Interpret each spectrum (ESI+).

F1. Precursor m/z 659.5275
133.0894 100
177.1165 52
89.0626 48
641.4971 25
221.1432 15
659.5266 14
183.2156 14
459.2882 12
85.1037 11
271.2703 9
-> Best ion formula, uncertain: C39H72NaO6+. The call may need more than this one scan. Much of the strong signal is not assigned to this ion. It comes off at 7.4 min.

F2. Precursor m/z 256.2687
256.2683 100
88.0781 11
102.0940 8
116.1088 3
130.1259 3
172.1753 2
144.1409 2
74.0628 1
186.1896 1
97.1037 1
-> Unknown. It comes off at 7.8 min.

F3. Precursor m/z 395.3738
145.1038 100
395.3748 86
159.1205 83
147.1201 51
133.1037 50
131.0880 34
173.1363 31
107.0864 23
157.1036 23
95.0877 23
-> Fragments with one fitting formula: 107.0864 C8H11+. It comes off at 7.8 min.

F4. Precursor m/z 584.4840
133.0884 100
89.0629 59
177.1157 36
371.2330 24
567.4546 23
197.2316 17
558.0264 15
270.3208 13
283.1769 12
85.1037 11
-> Best ion formula, uncertain: C34H66NO6+. The call may need more than this one scan. It comes off at 7.9 min.

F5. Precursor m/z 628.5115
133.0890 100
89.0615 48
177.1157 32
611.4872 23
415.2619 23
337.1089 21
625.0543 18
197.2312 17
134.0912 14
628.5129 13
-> Neutral losses: NH3 to 611.4872. It comes off at 7.9 min.

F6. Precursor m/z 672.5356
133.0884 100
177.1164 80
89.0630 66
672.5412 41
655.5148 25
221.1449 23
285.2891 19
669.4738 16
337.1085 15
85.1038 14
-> Best ion formula, uncertain: C38H74NO8+. A better scan would help confirm this. Confidence 0.73. It comes off at 8.1 min.
Peaks: 655.5148 C38H71O8+ (loss of NH3) | 672.5412 precursor

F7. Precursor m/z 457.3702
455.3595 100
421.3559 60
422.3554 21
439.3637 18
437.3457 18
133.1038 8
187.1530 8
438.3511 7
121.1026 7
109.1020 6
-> Fragments with one fitting formula: 121.1026 C9H13+, 109.1020 C8H13+. It comes off at 8.1 min.

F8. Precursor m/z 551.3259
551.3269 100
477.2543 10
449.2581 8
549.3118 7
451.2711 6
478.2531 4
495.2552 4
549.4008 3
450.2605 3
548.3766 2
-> Best ion formula, uncertain: C33H44FN2O4+. A better scan would help confirm this. Confidence 0.74. It comes off at 8.5 min.
Peaks: 477.2543 C29H34FN2O3+ (loss of C4H10O) | 551.3269 precursor
Chance of each structure for C33H43FN2O4 [M+H]+: Cc1nc2c(cc(C3CCC(C)(C)CC3)n2C)c(-c2cc(F)c3c(c2C)CCCO3)c1C(OC(C)(C)C)C(=O)O: 27% | other: 73%

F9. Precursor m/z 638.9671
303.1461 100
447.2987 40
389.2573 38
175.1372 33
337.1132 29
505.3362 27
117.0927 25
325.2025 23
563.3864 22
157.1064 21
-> No annotation. It comes off at 8.7 min.

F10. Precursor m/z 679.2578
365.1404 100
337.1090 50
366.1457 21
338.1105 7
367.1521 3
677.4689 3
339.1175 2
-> Tentative formulas, best first: C33H43O15+ 0.33; C31H44NaO15+ 0.10. It comes off at 8.7 min.

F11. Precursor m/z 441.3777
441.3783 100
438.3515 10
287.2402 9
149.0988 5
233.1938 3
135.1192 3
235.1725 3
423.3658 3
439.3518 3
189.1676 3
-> Neutral losses: H2O to 423.3658. It comes off at 8.9 min.

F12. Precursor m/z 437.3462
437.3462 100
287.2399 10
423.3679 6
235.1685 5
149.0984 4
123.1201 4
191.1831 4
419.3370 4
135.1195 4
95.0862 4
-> The ion is C30H45O2+. A better scan would help confirm this. It comes off at 8.9 min.

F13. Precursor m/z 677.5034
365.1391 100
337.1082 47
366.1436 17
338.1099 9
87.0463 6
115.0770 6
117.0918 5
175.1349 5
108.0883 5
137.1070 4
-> Best ion formula, uncertain: C37H70N2NaO7+. A better scan would help confirm this. It comes off at 9.1 min.

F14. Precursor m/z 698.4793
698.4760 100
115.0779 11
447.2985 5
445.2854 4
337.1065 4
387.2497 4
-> Best ion formula, uncertain: C38H69NO8P+. A better scan would help confirm this. It comes off at 9.2 min.

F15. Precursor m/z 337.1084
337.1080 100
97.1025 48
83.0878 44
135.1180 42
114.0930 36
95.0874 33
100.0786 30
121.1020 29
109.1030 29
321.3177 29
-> Fragments with one fitting formula: 135.1180 C10H15+, 121.1020 C9H13+, 114.0930 C6H12NO+, 97.1025 C7H13+. It comes off at 9.2 min.

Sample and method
Organism: Homo sapiens
MS platform: maXis
Preparation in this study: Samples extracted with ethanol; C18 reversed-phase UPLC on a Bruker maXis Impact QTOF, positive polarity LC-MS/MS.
Sample metadata: method: C18 RP-UPLC maXis Impact positive mode; clinical group: healthy late preterm infant; material: oral cavity swab
MassIVE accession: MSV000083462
